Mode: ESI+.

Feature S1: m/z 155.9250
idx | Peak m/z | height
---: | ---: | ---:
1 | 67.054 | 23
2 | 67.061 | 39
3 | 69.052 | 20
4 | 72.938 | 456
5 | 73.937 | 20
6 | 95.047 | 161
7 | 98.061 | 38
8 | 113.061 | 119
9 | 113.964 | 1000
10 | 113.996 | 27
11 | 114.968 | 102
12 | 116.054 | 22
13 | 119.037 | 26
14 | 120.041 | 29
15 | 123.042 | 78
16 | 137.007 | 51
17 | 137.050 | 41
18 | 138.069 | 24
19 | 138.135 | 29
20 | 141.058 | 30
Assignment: Reads as inorganic or metal-containing ion. Retention 30 s.

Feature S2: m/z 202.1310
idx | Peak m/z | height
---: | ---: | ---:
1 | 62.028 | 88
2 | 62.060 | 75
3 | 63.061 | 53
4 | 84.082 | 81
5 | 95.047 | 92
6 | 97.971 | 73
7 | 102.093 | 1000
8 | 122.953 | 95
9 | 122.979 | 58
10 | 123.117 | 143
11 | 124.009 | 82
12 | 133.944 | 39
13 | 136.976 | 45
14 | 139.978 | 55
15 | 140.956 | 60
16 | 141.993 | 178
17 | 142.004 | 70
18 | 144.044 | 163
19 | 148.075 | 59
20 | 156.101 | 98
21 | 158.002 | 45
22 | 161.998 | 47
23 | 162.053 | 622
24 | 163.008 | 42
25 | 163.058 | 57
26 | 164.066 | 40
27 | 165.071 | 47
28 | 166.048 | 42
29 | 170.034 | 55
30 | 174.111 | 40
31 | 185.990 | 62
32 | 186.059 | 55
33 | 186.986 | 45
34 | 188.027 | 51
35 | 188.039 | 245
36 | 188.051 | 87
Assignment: By mass alone: 123.117 C9H15+. No formula scored well. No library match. Retention 37 s.

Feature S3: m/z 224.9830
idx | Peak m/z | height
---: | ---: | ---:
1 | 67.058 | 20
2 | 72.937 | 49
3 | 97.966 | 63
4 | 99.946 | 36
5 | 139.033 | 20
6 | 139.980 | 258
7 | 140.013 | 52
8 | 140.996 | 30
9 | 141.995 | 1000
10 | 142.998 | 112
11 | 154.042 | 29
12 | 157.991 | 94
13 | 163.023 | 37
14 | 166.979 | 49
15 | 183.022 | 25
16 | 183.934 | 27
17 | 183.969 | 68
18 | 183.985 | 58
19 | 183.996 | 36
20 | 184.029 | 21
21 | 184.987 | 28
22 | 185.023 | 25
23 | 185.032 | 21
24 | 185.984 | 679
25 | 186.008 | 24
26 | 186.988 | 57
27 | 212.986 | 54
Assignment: Reads as iron adduct ion (FeC6H10O4Na+). Retention 39 s.

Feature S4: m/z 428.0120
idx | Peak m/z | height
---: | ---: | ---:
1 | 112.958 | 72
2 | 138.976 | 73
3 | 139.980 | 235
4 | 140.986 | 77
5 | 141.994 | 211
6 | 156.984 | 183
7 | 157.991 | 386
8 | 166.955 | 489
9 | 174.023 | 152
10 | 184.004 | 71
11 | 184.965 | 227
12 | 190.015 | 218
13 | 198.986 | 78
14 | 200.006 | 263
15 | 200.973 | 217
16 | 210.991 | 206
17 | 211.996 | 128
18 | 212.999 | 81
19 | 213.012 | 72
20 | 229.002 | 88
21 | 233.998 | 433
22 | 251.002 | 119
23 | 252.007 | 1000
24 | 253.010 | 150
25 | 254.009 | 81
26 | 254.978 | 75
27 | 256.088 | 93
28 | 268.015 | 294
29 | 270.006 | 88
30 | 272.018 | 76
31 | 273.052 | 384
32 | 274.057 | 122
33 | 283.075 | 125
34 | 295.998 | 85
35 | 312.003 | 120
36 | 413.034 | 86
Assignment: Reads as iron adduct ion (FeC15H18NO8S+). Retention 32 s.

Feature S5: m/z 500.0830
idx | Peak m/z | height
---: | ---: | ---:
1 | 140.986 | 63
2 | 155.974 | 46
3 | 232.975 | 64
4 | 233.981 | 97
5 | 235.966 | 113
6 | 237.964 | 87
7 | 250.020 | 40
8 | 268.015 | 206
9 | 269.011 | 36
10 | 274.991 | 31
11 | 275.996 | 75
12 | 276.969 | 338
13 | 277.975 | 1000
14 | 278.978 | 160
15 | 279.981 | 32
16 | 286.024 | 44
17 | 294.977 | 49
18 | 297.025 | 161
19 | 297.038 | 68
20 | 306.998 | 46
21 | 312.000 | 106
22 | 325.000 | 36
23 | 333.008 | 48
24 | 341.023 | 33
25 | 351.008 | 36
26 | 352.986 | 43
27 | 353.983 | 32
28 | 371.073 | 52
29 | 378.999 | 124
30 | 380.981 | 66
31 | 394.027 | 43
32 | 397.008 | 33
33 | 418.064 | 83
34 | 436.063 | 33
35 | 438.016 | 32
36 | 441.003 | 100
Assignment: Reads as inorganic or metal-containing ion. Retention 38 s.

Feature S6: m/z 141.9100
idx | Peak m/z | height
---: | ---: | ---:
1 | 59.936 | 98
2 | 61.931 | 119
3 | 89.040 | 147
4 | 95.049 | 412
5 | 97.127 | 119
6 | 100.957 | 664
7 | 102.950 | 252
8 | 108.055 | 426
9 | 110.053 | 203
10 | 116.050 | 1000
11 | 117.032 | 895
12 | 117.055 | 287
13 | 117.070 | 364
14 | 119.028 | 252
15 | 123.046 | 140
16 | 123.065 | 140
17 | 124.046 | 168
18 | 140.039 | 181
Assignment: No formula scored well. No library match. Retention 37 s.

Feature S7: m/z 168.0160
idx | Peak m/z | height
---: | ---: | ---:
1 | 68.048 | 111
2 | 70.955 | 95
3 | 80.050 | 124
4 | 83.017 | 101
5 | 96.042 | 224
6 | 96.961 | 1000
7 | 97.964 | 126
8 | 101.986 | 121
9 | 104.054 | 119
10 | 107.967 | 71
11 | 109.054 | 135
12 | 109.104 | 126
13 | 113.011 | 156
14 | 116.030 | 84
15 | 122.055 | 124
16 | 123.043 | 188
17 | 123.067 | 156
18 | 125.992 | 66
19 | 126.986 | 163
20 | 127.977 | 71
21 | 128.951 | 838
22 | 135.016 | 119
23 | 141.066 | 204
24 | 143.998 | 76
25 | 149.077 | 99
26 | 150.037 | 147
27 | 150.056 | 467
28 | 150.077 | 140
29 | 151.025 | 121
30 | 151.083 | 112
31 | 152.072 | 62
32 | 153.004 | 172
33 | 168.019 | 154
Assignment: No formula scored well. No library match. Retention 42 s.

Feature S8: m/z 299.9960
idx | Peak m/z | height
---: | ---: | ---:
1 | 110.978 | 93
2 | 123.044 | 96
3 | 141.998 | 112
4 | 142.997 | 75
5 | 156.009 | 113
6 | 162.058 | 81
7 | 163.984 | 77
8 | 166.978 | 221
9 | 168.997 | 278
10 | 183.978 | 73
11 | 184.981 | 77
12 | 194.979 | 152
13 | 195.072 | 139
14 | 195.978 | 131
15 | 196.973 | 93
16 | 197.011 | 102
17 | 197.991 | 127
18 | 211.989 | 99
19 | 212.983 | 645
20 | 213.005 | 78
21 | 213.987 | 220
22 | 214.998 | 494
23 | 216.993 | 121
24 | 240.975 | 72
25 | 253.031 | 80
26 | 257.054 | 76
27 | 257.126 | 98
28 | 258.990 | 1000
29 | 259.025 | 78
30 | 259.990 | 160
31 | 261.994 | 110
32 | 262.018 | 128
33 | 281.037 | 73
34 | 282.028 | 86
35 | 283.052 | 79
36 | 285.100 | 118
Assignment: By mass alone: 142.997 C5H3O5+. No formula scored well. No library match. Retention 36 s.

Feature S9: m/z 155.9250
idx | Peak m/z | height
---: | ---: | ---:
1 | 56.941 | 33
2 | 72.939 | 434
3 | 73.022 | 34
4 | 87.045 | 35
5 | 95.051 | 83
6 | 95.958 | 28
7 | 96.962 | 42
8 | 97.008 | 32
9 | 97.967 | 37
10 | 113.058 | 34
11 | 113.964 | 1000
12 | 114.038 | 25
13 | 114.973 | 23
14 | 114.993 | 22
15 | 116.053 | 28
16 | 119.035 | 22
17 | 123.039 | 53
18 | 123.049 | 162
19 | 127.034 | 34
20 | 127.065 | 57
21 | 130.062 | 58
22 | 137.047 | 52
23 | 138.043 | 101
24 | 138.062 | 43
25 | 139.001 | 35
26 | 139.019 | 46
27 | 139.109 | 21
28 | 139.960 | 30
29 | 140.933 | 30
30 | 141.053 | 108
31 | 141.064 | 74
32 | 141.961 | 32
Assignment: Reads as inorganic or metal-containing ion. A better scan would help confirm this. Retention 30 s.

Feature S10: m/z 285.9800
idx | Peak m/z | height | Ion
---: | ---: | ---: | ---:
1 | 70.065 | 55 | 
2 | 139.980 | 378 | 
3 | 140.986 | 421 | C5H2ClN2O+ (loss of C3H3N3O2S)
4 | 141.995 | 1000 | 
5 | 154.968 | 55 | 
6 | 156.015 | 56 | 
7 | 156.991 | 47 | C4H2ClN4O+ (loss of C4H3NO2S)
8 | 157.989 | 564 | 
9 | 158.995 | 160 | 
10 | 166.990 | 49 | 
11 | 168.052 | 93 | 
12 | 172.976 | 78 | C5H2ClN2O3+ (loss of C3H3N3S)
13 | 184.007 | 431 | 
14 | 185.009 | 111 | 
15 | 185.986 | 536 | C4H2N4O3S+•
16 | 195.999 | 91 | 
17 | 197.009 | 166 | 
18 | 197.975 | 66 | 
19 | 199.997 | 90 | C5H3ClN5O2+ (loss of C3H2OS)
20 | 200.971 | 97 | 
21 | 202.001 | 60 | 
22 | 202.986 | 261 | 
23 | 212.033 | 54 | 
24 | 224.024 | 74 | 
25 | 240.017 | 247 | 
26 | 240.088 | 88 | 
27 | 241.016 | 55 | 
28 | 241.085 | 48 | 
29 | 242.033 | 177 | 
30 | 243.024 | 138 | 
31 | 245.023 | 51 | 
32 | 245.065 | 100 | 
33 | 247.021 | 48 | 
34 | 268.079 | 68 | 
35 | 268.989 | 59 | 
36 | 269.080 | 50 | 
Assignment: Ion formula probably C8H5ClN5O3S+. Retention 30 s.

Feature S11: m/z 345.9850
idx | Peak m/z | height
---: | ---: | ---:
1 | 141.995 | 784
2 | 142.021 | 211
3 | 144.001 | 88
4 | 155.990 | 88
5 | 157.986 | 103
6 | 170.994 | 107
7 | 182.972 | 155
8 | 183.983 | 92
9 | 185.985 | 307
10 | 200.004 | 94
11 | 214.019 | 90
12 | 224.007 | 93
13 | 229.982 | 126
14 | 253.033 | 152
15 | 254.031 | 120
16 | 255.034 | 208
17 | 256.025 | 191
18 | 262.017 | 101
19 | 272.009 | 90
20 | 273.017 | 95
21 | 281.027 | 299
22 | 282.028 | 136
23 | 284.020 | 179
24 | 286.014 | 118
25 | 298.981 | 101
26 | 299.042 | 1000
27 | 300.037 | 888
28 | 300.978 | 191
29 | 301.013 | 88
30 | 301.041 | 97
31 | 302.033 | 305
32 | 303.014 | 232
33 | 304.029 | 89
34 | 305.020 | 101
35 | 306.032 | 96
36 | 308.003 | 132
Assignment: No formula scored well. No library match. Retention 31 s.

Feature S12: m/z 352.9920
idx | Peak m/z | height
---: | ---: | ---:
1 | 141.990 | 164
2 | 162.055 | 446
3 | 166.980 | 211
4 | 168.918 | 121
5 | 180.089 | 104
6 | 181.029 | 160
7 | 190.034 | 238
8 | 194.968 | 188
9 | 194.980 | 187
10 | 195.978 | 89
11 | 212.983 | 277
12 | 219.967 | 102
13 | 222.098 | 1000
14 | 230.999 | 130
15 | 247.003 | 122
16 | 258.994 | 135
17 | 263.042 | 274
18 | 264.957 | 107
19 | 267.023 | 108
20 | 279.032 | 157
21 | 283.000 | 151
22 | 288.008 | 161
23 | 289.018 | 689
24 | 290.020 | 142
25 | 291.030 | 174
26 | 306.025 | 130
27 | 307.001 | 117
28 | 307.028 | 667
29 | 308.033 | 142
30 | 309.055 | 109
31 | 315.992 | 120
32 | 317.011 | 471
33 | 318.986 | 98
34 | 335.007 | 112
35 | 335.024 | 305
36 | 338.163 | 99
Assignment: Ion formula probably C15H11Cl2N2O2S+. Much of the strong signal is not assigned to this ion. Retention 42 s.

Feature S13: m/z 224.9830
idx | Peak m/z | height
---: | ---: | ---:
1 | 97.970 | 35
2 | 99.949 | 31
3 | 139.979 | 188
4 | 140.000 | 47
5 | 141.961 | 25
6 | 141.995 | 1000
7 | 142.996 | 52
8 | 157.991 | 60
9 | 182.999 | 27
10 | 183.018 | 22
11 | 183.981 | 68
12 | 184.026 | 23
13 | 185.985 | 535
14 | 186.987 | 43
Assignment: Reads as iron adduct ion (FeC6H10O4Na+). Retention 38 s.

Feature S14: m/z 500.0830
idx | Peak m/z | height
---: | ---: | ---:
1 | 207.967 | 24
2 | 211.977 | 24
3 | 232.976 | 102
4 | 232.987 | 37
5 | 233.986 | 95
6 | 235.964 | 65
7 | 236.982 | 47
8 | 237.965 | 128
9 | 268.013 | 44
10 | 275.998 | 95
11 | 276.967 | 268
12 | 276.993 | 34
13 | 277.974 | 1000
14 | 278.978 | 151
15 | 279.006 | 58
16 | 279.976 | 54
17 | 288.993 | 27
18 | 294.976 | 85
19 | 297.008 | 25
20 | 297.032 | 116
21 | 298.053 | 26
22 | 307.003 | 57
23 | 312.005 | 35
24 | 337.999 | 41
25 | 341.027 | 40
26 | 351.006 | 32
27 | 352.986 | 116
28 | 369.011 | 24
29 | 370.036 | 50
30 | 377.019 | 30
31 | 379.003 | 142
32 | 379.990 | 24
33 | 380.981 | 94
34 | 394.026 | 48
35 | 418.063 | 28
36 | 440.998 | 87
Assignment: Reads as inorganic or metal-containing ion. Retention 39 s.

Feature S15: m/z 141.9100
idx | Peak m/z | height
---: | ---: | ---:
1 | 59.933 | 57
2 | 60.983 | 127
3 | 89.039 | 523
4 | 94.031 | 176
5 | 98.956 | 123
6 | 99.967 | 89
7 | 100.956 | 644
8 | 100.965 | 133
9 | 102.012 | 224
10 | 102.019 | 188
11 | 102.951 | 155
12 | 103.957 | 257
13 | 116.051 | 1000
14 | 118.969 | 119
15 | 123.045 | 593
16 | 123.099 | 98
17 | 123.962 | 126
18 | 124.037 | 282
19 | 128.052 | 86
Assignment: No formula scored well. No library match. Retention 36 s.

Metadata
Mass spectrometer: Xevo TQ MS
Study design: Pure cultures of the hyperparasitic fungus Lecanicillium psalliotae were grown on different solid substrates (oats, brown rice, white rice, coffee) to compare their metabolite profiles. Runs include blanks and a pooled QC.
Run type: pooled QC
Study: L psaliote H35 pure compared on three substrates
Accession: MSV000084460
